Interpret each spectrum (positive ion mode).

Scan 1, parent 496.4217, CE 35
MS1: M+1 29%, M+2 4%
57.070 | 4
71.086 | 5 "C5H11+"
87.044 | 2
89.060 | 100
90.063 | 4
114.066 | 14
130.086 | 3
133.086 | 55
134.090 | 3
177.112 | 8
195.123 | 2
239.149 | 3
283.175 | 5 "C12H27O7+"
ID: Ion C26H58NO7+, likely [M+NH4]+ of C26H54O7; structure open. Eluted at 9.9 min.
Chance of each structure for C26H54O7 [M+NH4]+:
  30% 3,6,9,12,15,18-Hexaoxadotriacontan-1-ol, CCCCCCCCCCCCCCOCCOCCOCCOCCOCCOCCO
  7% CCCCCCCCCCCCC(C)OCCOCCOCCOCCOCCOCCO (in silico)
  63% something else

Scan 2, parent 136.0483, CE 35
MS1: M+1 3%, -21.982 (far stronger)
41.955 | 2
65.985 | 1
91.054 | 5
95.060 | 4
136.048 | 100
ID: Composition C4H7N3NaO+; not identified further. This ion alone may not settle the call. Eluted at 9.9 min.

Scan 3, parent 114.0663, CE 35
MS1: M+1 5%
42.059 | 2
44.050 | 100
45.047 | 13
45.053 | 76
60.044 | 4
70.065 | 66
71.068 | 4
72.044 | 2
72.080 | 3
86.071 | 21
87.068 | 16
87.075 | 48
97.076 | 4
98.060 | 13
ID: [M+H]+ of C4H7N3O; a weak lead is Creatinine, CN1CC(=O)NC1=N or something close to it. Eluted at 9.9 min.

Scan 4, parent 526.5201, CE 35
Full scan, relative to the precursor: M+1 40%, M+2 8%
88.076 | 6 "C4H10NO+"
89.060 | 4
102.092 | 3
133.086 | 2
270.279 | 100 "C17H36NO+"
271.283 | 15
283.263 | 84 "C18H35O2+"
284.267 | 14
288.290 | 7 "C17H38NO2+"
526.520 | 48 "precursor"
ID: Ion formula probably C33H68NO3+. This spectrum alone may not be enough to confirm it. Eluted at 9.9 min.

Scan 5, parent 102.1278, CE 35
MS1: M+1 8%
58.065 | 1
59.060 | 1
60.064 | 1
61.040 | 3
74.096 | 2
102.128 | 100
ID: Composition C6H16N+; not identified further. Eluted at 9.9 min.

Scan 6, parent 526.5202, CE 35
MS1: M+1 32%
88.076 | 5 "C4H10NO+"
89.060 | 7
102.091 | 3
133.086 | 3
270.279 | 100 "C17H36NO+"
271.283 | 17
283.263 | 78 "C18H35O2+"
284.267 | 13
288.290 | 6 "C17H38NO2+"
526.520 | 47 "precursor"
ID: Ion formula probably C33H68NO3+. This spectrum alone may not be enough to confirm it. Eluted at 9.9 min.

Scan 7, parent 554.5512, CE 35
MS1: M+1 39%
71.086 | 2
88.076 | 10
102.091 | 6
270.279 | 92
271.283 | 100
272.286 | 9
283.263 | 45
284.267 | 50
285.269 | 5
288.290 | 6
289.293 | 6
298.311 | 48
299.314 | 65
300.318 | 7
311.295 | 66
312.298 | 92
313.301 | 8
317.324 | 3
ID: Ion formula probably C35H72NO3+. Some main peaks are unassigned, so the spectrum may be mixed. Eluted at 10.0 min.

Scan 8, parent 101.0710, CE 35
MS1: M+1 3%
58.065 | 3
59.060 | 100 "C2H7N2+ loss of C2H2O"
60.044 | 11 "C2H6NO+ loss of C2H3N"
61.040 | 14
74.096 | 11
101.071 | 27 "precursor"
ID: Ion C4H9N2O+, likely [M+H]+ of C4H8N2O; structure open. Eluted at 9.9 min.
Chance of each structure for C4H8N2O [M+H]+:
  19% N-(1-aminoethenyl)acetamide, C=C(N)NC(C)=O
  7% N-(methyliminomethyl)acetamide, CN=CNC(C)=O
  74% something else

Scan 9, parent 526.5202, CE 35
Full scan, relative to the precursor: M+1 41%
88.076 | 6 "C4H10NO+"
89.060 | 5
102.092 | 2
133.086 | 3
270.279 | 100 "C17H36NO+"
271.283 | 17
283.263 | 82 "C18H35O2+"
284.267 | 14
288.290 | 5 "C17H38NO2+"
526.520 | 46 "precursor"
ID: Ion formula probably C33H68NO3+. This spectrum alone may not be enough to confirm it. Eluted at 9.9 min.

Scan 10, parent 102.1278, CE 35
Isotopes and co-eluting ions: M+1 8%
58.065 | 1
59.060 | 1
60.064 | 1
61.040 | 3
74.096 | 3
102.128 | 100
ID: Composition C6H16N+; not identified further. Eluted at 9.9 min.

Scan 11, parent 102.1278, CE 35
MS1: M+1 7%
58.065 | 1 "C3H8N+ loss of C3H8"
59.060 | 1
61.040 | 2
74.097 | 2 "C4H12N+ loss of C2H4"
102.128 | 100 "precursor"
ID: Ion C6H16N+, likely [M+H]+ of C6H15N; structure open. Likely class: Organonitrogen compounds. Eluted at 9.9 min.
Chance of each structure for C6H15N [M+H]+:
  49% Triethylamine, CCN(CC)CC
  14% hexylamine, CCCCCCN
  37% something else

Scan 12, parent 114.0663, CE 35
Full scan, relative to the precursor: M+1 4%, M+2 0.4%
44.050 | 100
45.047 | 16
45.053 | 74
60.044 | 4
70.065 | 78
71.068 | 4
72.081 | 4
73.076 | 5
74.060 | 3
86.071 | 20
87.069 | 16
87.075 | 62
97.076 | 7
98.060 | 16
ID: [M+H]+ of C4H7N3O; a weak lead is Creatinine, CN1CC(=O)NC1=N or something close to it. Eluted at 9.9 min.

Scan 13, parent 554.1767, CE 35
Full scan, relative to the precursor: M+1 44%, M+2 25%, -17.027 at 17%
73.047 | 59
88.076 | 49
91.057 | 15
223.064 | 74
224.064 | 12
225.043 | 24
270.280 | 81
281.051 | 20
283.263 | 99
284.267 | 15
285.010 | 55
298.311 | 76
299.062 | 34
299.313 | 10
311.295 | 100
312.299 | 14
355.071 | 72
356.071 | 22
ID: Fragments with one fitting formula: 88.076 C4H10NO+. Eluted at 9.9 min.

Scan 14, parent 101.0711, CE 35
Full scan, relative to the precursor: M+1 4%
58.065 | 3
59.060 | 100 "C2H7N2+ loss of C2H2O"
60.044 | 12 "C2H6NO+ loss of C2H3N"
60.064 | 3
61.040 | 8
74.096 | 8
101.071 | 32 "precursor"
ID: Ion C4H9N2O+, likely [M+H]+ of C4H8N2O; structure open. Eluted at 10.0 min.
Chance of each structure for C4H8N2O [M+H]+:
  19% N-(1-aminoethenyl)acetamide, C=C(N)NC(C)=O
  7% N-(methyliminomethyl)acetamide, CN=CNC(C)=O
  74% something else

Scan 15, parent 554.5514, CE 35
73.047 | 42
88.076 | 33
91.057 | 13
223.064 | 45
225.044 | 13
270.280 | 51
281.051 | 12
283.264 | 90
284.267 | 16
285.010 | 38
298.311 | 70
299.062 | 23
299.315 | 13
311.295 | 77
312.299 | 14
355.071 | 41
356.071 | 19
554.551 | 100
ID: Fragments with one fitting formula: 88.076 C4H10NO+. The spectrum may be mixed. Eluted at 9.9 min.

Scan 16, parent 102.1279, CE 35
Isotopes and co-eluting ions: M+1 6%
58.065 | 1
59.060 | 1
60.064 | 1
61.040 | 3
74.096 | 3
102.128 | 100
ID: Ion C6H16N+, likely [M+H]+ of C6H15N; structure open. Eluted at 9.9 min.

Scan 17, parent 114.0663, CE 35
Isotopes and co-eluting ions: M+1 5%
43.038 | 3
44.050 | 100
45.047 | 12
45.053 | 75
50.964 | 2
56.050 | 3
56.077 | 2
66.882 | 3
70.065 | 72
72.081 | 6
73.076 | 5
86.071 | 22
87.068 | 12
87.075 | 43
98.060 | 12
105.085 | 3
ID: [M+H]+ of C4H7N3O; a weak lead is Creatinine, CN1CC(=O)NC1=N or something close to it. Eluted at 9.9 min.

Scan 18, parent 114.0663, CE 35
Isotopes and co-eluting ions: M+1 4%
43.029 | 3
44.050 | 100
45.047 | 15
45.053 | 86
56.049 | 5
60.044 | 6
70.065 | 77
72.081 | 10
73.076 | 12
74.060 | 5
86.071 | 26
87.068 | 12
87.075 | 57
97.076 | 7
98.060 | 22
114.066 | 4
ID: [M+H]+ of C4H7N3O; a weak lead is Creatinine, CN1CC(=O)NC1=N or something close to it. Some main peaks are unassigned, so the spectrum may be mixed. Eluted at 10.0 min.

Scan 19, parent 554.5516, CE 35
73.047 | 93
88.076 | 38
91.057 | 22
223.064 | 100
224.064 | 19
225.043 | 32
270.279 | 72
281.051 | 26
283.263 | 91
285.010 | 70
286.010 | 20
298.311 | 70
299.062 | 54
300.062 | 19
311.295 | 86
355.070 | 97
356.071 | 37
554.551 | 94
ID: Fragments with one fitting formula: 88.076 C4H10NO+. The spectrum may be mixed. Eluted at 9.9 min.

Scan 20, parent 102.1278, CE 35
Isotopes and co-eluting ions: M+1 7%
58.065 | 1 "C3H8N+ loss of C3H8"
61.040 | 2
74.096 | 3 "C4H12N+ loss of C2H4"
102.128 | 100 "precursor"
ID: Ion C6H16N+, likely [M+H]+ of C6H15N; structure open. Likely class: Organonitrogen compounds. Eluted at 9.9 min.
Chance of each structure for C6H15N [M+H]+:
  49% Triethylamine, CCN(CC)CC
  14% hexylamine, CCCCCCN
  37% something else

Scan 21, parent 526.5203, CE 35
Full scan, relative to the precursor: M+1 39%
88.076 | 6 "C4H10NO+"
89.060 | 5
102.091 | 3
133.086 | 2
270.279 | 100 "C17H36NO+"
271.283 | 16
283.263 | 89 "C18H35O2+"
284.267 | 15
288.290 | 6 "C17H38NO2+"
526.520 | 40 "precursor"
ID: Ion formula probably C33H68NO3+. This spectrum alone may not be enough to confirm it. Eluted at 9.9 min.

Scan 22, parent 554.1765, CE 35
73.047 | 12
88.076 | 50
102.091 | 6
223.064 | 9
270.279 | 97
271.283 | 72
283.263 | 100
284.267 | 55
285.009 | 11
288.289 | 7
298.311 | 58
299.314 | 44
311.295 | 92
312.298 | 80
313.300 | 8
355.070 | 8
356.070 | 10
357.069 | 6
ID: Reads as siloxane background ion. This scan alone may not settle the call. The spectrum may be mixed. Eluted at 9.9 min.

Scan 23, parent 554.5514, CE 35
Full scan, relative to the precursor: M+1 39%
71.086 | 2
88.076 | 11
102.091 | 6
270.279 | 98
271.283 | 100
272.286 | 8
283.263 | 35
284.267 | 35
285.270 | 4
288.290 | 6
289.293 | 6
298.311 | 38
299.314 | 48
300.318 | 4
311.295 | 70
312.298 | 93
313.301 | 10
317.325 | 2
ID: Ion formula probably C35H72NO3+. Some main peaks are unassigned, so the spectrum may be mixed. Eluted at 10.0 min.

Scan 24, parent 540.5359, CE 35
88.076 | 4
89.060 | 100
130.086 | 4
133.086 | 59
177.112 | 8
256.264 | 33 "C16H34NO+"
257.267 | 5
269.248 | 5 "C17H33O2+"
270.279 | 11 "C17H36NO+"
283.264 | 46 "C18H35O2+"
284.258 | 13 "C17H34NO2+"
284.295 | 41 "C18H38NO+"
285.298 | 8
297.279 | 9 "C19H37O2+"
298.311 | 9 "C19H40NO+"
311.295 | 27 "C20H39O2+"
312.298 | 5
540.536 | 43 "precursor"
ID: Ion formula probably C34H70NO3+. The spectrum may be mixed. Eluted at 9.9 min.

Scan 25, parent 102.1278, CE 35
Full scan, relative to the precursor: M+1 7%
58.065 | 1 "C3H8N+ loss of C3H8"
61.040 | 2
74.096 | 3 "C4H12N+ loss of C2H4"
102.128 | 100 "precursor"
ID: Ion C6H16N+, likely [M+H]+ of C6H15N; structure open. Likely class: Organonitrogen compounds. Eluted at 9.8 min.
Chance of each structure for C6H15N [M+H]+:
  44% Triethylamine, CCN(CC)CC
  13% hexylamine, CCCCCCN
  3% 1,3-Dimethylbutylamine, CC(C)CC(C)N
  40% something else

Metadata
Instrument: Thermo Orbitrap Exploris 480
Preparation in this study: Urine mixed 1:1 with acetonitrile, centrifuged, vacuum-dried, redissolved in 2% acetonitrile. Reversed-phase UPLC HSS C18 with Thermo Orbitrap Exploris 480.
Run type: pooled QC
Sample metadata: chromatography: Reversed phase; ACQUITY UPLC HSS C18 (100 x 2.1mm,1.8um); sample source: Solvent Mixture; material: Urine
Title: Urine Metabolite Profiling in Indian Male Population at High Altitude using Liquid Chromatography – Mass Spectrometry: A Longitudinal Pilot Study
